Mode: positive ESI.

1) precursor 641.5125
74.0973:14 81.0708:12[C6H9+] 95.0864:20[C7H11+] 98.1089:12 115.0872:12 123.1174:15 311.2951:14[C20H39O2+] 335.2599:12[C21H35O3+] 341.3073:14[C21H41O3+] 641.5122:100[C39H70NaO5+ (precursor)]
-> Ion formula probably C39H70NaO5+. RT = 8.7 min

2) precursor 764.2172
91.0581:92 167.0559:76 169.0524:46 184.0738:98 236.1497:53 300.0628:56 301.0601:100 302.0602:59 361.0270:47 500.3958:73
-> Formula: undetermined. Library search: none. RT = 8.7 min

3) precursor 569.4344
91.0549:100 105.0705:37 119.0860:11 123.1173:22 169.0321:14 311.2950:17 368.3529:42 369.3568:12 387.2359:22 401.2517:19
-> Fragments with one fitting formula: 119.0860 C9H11+, 105.0705 C8H9+, 91.0549 C7H7+. Often a marker: 91.0549 (benzyl or tropylium); isomers are possible. Formula: undetermined. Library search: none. RT = 8.7 min

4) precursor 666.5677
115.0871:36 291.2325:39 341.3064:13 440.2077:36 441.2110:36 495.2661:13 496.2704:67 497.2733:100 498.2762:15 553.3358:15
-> Ion C40H76NO6+, likely [M+NH4]+ of C40H72O6; structure open. Much of the strong signal is not assigned to this ion. RT = 8.7 min

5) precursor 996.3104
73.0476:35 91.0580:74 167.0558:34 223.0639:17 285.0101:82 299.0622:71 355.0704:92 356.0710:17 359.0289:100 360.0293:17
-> Likely siloxane background ion. RT = 8.7 min

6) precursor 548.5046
57.0708:5[C4H9+] 71.0864:5[C5H11+] 85.1019:4[C6H13+] 107.0497:100[C7H7O+] 108.0530:5 149.0600:86[C9H9O2+] 150.0635:5 163.1120:10[C11H15O+] 167.0706:14[C9H11O3+] 264.2693:23[C18H34N+]
-> Ion formula probably C35H66NO3+. RT = 8.7 min

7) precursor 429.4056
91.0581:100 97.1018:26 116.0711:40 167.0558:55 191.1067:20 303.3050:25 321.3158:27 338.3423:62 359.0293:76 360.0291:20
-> Precursor loses C3H9NO2 to 338.3423. Fragments with one fitting formula: 116.0711 C5H10NO2+, 97.1018 C7H13+. Formula: undetermined. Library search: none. RT = 8.7 min

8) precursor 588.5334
57.0707:4[C4H9+] 71.0864:6[C5H11+] 85.1020:4[C6H13+] 91.0550:7[C7H7+] 95.0860:7[C7H11+] 105.0010:9 105.0704:5[C8H9+] 570.4426:21 571.4435:7 588.5347:100[C36H71NNaO3+ (precursor)]
-> Ion formula C36H71NNaO3+; adduct and structure open. Another ion of the same compound would help confirm this. RT = 8.7 min

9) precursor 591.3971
57.0708:23[C4H9+] 60.0817:15 147.1171:29[C11H15+] 291.1150:38[C16H20O3P+] 306.2796:36 347.1776:31[C20H28O3P+] 385.2301:31 441.2922:15 535.3344:14[C34H48O3P+ loss of C4H8] 591.3977:100[C38H56O3P+ (precursor)]
-> Ion formula probably C38H56O3P+. Likely class: Benzene and substituted derivatives. RT = 8.8 min.
Chance of each structure for C38H55O3P [M+H]+: (4-tert-butylphenyl) bis(2,4-ditert-butylphenyl) phosphite, CC(C)(C)c1ccc(OP(Oc2ccc(C(C)(C)C)cc2C(C)(C)C)Oc2ccc(C(C)(C)C)cc2C(C)(C)C)cc1, p=30%; CC(C)(C)c1cccc(OP(Oc2cccc(C(C)(C)C)c2)Oc2c(C(C)(C)C)cc(C(C)(C)C)cc2C(C)(C)C)c1, p=6%; (2-tert-butylphenyl) bis(2,4-ditert-butylphenyl) phosphite, CC(C)(C)c1ccc(OP(Oc2ccccc2C(C)(C)C)Oc2ccc(C(C)(C)C)cc2C(C)(C)C)c(C(C)(C)C)c1, p=6%; something else, p=58%

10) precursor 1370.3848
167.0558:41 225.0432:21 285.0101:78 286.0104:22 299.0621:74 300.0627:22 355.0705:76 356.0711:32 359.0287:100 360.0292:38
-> Likely siloxane background ion. RT = 8.8 min

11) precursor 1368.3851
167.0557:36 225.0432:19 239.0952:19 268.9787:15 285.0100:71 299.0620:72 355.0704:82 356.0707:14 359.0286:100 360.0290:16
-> Likely siloxane background ion. RT = 8.8 min

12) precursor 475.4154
57.0708:5[C4H9+] 71.0864:4[C5H11+] 107.0497:100[C7H7O+] 108.0529:5 149.0600:46[C9H9O2+] 163.1121:11[C11H15O+]
-> [M+H]+ of C31H54O3; probably octadecyl 3-(3-tert-butyl-4-hydroxyphenyl)propanoate, CCCCCCCCCCCCCCCCCCOC(=O)CCc1ccc(O)c(C(C)(C)C)c1 or a near isomer. Likely class: Fatty Acyls. RT = 8.8 min.
Chance of each structure for C31H54O3 [M+H]+: octadecyl 3-(3-tert-butyl-4-hydroxyphenyl)propanoate, CCCCCCCCCCCCCCCCCCOC(=O)CCc1ccc(O)c(C(C)(C)C)c1, p=71%; tetradecyl 3-(3,5-ditert-butyl-4-hydroxyphenyl)propanoate, CCCCCCCCCCCCCCOC(=O)CCc1cc(C(C)(C)C)c(O)c(C(C)(C)C)c1, p=4%; something else, p=25%

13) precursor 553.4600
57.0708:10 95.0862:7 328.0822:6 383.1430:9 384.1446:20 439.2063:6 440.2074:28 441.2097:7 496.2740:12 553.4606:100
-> Ion formula probably C35H62NaO3+. Another ion of the same compound would help confirm this. RT = 8.8 min

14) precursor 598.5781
74.0609:46[C3H8NO+] 100.0763:16[C5H10NO+] 283.2637:17[C18H35O2+] 312.3272:15[C20H42NO+] 313.3300:20 342.3364:18 356.3164:87[C21H42NO3+] 360.3476:100[C21H46NO3+] 361.3512:15 580.5677:30[C37H74NO3+ loss of H2O]
-> [M+H]+ of C37H75NO4; a weak lead is CCCCCCCCCCCCCCCCOCC(O)CN(CCO)C(=O)CCCCCCCCCCCCCCC or something close to it. Likely class: Fatty Acyls. RT = 8.8 min.
Chance of each structure for C37H75NO4 [M+H]+: CCCCCCCCCCCCCCCCOCC(O)CN(CCO)C(=O)CCCCCCCCCCCCCCC, p=65%; something else, p=35%

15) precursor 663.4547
55.0300:6 136.0621:5 383.1412:7[C22H24O4P+] 439.2042:40[C26H32O4P+] 440.2076:8 495.2670:100[C30H40O4P+ loss of C12H24] 496.2704:23 551.3299:13[C34H48O4P+ loss of C8H16]
-> [M+H]+ of C42H63O4P, probably Tris(2,4-di-tert-butylphenyl)phosphate, CC(C)(C)c1ccc(OP(=O)(Oc2ccc(C(C)(C)C)cc2C(C)(C)C)Oc2ccc(C(C)(C)C)cc2C(C)(C)C)c(C(C)(C)C)c1. Likely class: Organic phosphoric acids and derivatives. RT = 8.8 min.
Chance of each structure for C42H63O4P [M+H]+: Tris(2,4-di-tert-butylphenyl)phosphate, CC(C)(C)c1ccc(OP(=O)(Oc2ccc(C(C)(C)C)cc2C(C)(C)C)Oc2ccc(C(C)(C)C)cc2C(C)(C)C)c(C(C)(C)C)c1, p=81%; something else, p=19%

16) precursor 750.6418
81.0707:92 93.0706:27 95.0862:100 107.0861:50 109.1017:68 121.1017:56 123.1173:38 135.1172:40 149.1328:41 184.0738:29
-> Formula candidates: C49H84NO4+ (100% of fragment height). If C49H84NO4+: peaks explained: 149.1328 C11H17+, 135.1172 C10H15+, 121.1017 C9H13+, 109.1017 C8H13+, 107.0861 C8H11+, 95.0862 C7H11+, 93.0706 C7H9+, 81.0707 C6H9+. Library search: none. RT = 8.8 min

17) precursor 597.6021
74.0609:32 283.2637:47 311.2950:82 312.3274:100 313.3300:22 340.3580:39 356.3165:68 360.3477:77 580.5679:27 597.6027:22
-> Ion formula C38H78NO3+; adduct and structure open. What was isolated is the M+1 isotope of that ion. RT = 8.8 min

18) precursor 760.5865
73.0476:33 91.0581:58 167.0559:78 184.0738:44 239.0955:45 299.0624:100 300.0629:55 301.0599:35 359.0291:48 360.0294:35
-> Likely siloxane background ion. RT = 8.8 min

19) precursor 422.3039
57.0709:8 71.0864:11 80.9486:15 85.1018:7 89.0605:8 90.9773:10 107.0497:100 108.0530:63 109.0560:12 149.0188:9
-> Fragments with one fitting formula: 107.0497 C7H7O+, 89.0605 C4H9O2+, 85.1018 C6H13+, 71.0864 C5H11+, 57.0709 C4H9+. Formula: undetermined. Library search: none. RT = 8.8 min

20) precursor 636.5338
71.0863:14[C5H11+] 81.0707:31[C6H9+] 83.0863:17[C6H11+] 95.0862:36[C7H11+] 97.1019:18[C7H13+] 109.1018:22[C8H13+] 115.0871:100 121.1014:14[C9H13+] 123.1174:19 341.3060:19[C21H41O3+]
-> Ion formula C37H75KNO4+; adduct and structure open. Likely class: Fatty Acyls. Another ion of the same compound would help confirm this. RT = 8.8 min

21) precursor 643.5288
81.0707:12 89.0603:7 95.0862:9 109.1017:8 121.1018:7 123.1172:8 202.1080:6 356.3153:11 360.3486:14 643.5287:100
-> Fragments with one fitting formula: 121.1018 C9H13+, 109.1017 C8H13+, 95.0862 C7H11+, 89.0603 C4H9O2+, 81.0707 C6H9+. Often a marker: 89.0603 (polyethylene glycol unit); isomers are possible. Formula: undetermined. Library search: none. RT = 8.8 min

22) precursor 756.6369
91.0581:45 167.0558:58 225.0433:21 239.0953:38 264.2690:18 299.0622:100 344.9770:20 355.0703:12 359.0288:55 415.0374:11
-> Likely siloxane background ion. RT = 8.8 min

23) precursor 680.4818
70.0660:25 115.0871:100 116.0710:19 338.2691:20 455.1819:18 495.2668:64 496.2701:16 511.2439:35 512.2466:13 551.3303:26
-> Ion formula probably C42H67NO4P+. Another ion of the same compound would help confirm this. RT = 8.8 min

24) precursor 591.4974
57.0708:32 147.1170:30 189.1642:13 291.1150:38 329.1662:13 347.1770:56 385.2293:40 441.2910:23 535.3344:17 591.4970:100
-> Ion formula C35H68NaO5+; adduct and structure open. This scan alone may not settle the call. RT = 8.8 min

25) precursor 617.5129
69.0707:5[C5H9+] 81.0706:9[C6H9+] 83.0862:6[C6H11+] 95.0861:12[C7H11+] 97.1017:6[C7H13+] 109.1016:9[C8H13+] 121.1015:6[C9H13+] 123.1171:7 321.2791:26 617.5118:100[C37H70NaO5+ (precursor)]
-> Ion C37H70NaO5+, likely [M+Na]+ of C37H70O5; structure open. Likely class: Glycerolipids. RT = 8.8 min

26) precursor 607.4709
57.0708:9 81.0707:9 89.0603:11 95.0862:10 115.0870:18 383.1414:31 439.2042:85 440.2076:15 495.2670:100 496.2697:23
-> Fragments with one fitting formula: 115.0870 C5H11N2O+, 95.0862 C7H11+, 89.0603 C4H9O2+, 81.0707 C6H9+, 57.0708 C4H9+. Formula: undetermined. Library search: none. RT = 8.8 min

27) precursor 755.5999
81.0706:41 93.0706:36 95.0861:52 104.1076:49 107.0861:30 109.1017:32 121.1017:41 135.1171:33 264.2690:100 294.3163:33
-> Fragments with one fitting formula: 135.1171 C10H15+, 121.1017 C9H13+, 109.1017 C8H13+, 107.0861 C8H11+, 104.1076 C5H14NO+, 95.0861 C7H11+, 93.0706 C7H9+, 81.0706 C6H9+. Often a marker: 104.1076 (choline); isomers are possible. Formula: undetermined. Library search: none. RT = 8.8 min

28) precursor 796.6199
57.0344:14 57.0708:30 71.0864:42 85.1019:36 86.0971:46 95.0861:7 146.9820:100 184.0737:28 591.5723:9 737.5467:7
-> Fragments with one fitting formula: 95.0861 C7H11+, 86.0971 C5H12N+, 85.1019 C6H13+, 71.0864 C5H11+, 57.0708 C4H9+, 57.0344 C3H5O+. Formula: undetermined. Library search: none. RT = 8.8 min

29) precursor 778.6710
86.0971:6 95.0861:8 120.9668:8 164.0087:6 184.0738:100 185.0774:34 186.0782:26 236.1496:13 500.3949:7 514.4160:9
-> Fragments with one fitting formula: 95.0861 C7H11+, 86.0971 C5H12N+. Formula: undetermined. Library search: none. RT = 8.8 min

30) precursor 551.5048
57.0708:87[C4H9+] 69.0707:25[C5H9+] 71.0864:99[C5H11+] 81.0706:55[C6H9+] 83.0863:51[C6H11+] 85.1019:81[C6H13+] 95.0862:100[C7H11+] 97.1018:32[C7H13+] 109.1017:65[C8H13+] 123.1172:30
-> Ion formula probably C35H67O4+. RT = 8.9 min

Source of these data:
Source: Mus musculus
Mass spectrometer: Q Exactive Plus
Treatment: untreated control
Dose: 0
Strain: Neuro-2a
Material: cells
Project: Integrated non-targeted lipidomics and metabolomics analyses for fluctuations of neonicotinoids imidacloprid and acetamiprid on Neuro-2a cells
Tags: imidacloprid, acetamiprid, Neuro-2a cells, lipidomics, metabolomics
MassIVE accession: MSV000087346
